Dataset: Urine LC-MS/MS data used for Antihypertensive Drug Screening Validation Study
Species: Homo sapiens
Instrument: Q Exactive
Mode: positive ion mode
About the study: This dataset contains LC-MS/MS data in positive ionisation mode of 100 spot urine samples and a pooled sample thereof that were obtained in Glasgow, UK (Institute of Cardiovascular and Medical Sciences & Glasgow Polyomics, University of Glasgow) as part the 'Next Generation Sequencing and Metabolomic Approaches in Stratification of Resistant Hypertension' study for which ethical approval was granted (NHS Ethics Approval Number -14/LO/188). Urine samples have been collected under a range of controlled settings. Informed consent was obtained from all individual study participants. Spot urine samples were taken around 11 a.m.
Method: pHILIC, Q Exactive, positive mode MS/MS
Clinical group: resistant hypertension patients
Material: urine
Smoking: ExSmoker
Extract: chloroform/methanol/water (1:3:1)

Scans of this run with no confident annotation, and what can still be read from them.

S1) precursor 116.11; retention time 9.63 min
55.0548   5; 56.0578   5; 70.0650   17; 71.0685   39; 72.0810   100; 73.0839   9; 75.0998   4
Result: No confident match or formula.

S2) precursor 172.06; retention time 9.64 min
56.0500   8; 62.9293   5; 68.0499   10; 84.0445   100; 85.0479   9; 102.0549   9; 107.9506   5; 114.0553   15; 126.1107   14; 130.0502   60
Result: By mass alone: 130.0502 C5H8NO3+, 114.0553 C5H8NO2+, 102.0549 C4H8NO2+, 84.0445 C4H6NO+, 68.0499 C4H6N+, 56.0500 C3H6N+. Often a marker: 84.0445 (glutamate or glutamine fragment); isomers are possible.

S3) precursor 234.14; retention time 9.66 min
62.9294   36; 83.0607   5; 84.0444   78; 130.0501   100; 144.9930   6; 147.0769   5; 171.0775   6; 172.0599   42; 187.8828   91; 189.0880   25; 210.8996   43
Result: By mass alone: 83.0607 C4H7N2+.

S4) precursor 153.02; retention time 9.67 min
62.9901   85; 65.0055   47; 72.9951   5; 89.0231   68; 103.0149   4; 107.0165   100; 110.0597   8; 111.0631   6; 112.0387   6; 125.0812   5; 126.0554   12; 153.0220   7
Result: By mass alone: 89.0231 C3H5O3+.

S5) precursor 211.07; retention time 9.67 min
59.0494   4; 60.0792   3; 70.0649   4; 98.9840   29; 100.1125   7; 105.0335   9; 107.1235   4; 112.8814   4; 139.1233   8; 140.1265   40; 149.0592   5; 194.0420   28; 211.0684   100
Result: By mass alone: 70.0649 C4H8N+, 59.0494 C3H7O+.

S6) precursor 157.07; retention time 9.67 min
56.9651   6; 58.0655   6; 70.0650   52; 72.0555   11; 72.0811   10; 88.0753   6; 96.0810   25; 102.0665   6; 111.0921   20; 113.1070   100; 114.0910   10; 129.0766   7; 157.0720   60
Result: By mass alone: 102.0665 C3H8N3O+, 88.0753 C4H10NO+, 72.0555 C2H6N3+.

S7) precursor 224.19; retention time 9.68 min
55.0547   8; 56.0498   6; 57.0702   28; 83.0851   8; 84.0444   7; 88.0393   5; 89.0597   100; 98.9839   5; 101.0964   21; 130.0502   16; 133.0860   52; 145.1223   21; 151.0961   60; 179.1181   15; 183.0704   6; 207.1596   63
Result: Not annotated.

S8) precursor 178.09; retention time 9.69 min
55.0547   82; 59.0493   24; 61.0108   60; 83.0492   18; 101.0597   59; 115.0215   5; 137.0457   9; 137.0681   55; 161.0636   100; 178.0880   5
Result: By mass alone: 101.0597 C5H9O2+, 59.0493 C3H7O+, 55.0547 C4H7+.

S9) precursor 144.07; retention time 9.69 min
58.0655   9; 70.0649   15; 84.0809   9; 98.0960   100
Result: By mass alone: 98.0960 C6H12N+, 84.0809 C5H10N+, 70.0649 C4H8N+.

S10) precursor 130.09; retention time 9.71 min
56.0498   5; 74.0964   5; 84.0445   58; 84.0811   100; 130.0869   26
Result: No annotation.

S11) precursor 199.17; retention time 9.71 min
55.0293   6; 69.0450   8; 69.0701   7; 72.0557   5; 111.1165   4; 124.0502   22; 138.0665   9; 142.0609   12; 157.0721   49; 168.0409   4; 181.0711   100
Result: By mass alone: 69.0701 C5H9+.

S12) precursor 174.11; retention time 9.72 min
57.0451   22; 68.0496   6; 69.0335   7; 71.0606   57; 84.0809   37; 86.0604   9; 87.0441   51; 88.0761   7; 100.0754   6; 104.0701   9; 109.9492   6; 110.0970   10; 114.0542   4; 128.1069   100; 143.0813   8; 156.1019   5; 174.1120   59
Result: By mass alone: 143.0813 C6H11N2O2+, 104.0701 C4H10NO2+, 100.0754 C5H10NO+.

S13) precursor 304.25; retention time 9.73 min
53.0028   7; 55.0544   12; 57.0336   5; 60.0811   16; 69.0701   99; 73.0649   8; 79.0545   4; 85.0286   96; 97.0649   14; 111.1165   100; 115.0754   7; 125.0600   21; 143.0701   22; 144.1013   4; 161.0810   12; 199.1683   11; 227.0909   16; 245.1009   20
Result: By mass alone: 161.0810 C7H13O4+, 115.0754 C6H11O2+, 111.1165 C8H15+, 97.0649 C6H9O+, 85.0286 C4H5O2+, 73.0649 C4H9O+, 69.0701 C5H9+, 60.0811 C3H10N+, 55.0544 C4H7+. Often a marker: 85.0286 (the acylcarnitine marker); isomers are possible.

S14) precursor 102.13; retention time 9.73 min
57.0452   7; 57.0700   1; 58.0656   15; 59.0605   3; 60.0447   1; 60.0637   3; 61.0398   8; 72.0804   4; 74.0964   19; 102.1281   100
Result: By mass alone: 58.0656 C3H8N+.

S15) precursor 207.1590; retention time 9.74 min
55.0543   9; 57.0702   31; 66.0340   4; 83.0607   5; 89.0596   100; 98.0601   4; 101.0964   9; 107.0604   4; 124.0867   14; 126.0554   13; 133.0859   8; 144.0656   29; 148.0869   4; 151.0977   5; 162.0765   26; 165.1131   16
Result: By mass alone: 165.1131 C8H13N4+, 151.0977 C7H11N4+, 133.0859 C6H13O3+, 124.0867 C6H10N3+, 101.0964 C6H13O+, 89.0596 C4H9O2+, 57.0702 C4H9+. Often a marker: 89.0596 (polyethylene glycol unit); isomers are possible.

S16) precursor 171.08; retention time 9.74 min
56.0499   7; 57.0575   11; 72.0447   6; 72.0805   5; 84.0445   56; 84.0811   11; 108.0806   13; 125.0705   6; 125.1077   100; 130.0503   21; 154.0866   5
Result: By mass alone: 108.0806 C7H10N+.

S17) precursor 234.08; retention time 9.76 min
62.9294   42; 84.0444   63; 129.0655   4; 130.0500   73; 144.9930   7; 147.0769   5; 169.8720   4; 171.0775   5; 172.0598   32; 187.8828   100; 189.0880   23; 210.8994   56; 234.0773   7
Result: Likely inorganic or metal-containing ion. This scan alone may not settle the call. Estimated probability 0.78.

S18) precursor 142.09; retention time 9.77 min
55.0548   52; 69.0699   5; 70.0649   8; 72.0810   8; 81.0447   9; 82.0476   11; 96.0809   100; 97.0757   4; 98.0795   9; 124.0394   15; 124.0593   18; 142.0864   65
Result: No annotation.

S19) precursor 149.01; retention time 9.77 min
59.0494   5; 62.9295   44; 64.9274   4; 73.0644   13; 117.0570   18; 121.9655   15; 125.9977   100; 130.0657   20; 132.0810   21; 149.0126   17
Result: Unassigned.

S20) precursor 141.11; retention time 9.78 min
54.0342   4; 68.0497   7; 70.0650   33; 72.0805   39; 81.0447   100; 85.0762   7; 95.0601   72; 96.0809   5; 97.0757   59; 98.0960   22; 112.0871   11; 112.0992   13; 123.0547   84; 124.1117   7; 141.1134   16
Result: By mass alone: 72.0805 C4H10N+.

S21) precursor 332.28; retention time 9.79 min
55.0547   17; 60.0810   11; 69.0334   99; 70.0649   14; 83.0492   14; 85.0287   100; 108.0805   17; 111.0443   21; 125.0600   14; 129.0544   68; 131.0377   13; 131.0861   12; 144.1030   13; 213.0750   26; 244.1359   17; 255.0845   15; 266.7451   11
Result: By mass alone: 131.0861 C10H11+, 129.0544 C6H9O3+, 125.0600 C7H9O2+, 111.0443 C6H7O2+, 108.0805 C7H10N+, 85.0287 C4H5O2+, 83.0492 C5H7O+, 70.0649 C4H8N+, 69.0334 C4H5O+, 60.0810 C3H10N+, 55.0547 C4H7+. Often a marker: 85.0287 (the acylcarnitine marker); isomers are possible.

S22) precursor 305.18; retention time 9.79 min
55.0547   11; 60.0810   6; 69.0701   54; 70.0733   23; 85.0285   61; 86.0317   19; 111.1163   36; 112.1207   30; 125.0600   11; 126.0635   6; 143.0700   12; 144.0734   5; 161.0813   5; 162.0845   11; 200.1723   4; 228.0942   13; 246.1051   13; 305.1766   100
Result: By mass alone: 161.0813 C7H13O4+, 85.0285 C4H5O2+, 69.0701 C5H9+, 60.0810 C3H10N+, 55.0547 C4H7+. Often a marker: 85.0285 (the acylcarnitine marker); isomers are possible.

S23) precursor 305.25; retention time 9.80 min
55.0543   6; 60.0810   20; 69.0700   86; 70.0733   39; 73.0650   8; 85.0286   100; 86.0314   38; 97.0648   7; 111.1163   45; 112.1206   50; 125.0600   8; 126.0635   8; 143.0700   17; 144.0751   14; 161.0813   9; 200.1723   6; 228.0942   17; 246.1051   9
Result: By mass alone: 97.0648 C6H9O+, 85.0286 C4H5O2+, 73.0650 C4H9O+, 69.0700 C5H9+, 60.0810 C3H10N+, 55.0543 C4H7+. Often a marker: 85.0286 (the acylcarnitine marker); isomers are possible.

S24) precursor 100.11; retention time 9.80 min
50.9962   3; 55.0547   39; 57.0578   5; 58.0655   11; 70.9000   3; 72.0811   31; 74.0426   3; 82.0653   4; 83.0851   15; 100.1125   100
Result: By mass alone: 83.0851 C6H11+.

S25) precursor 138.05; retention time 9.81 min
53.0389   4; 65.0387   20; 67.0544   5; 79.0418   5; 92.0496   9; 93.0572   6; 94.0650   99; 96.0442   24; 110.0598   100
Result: By mass alone: 67.0544 C5H7+, 65.0387 C5H5+.
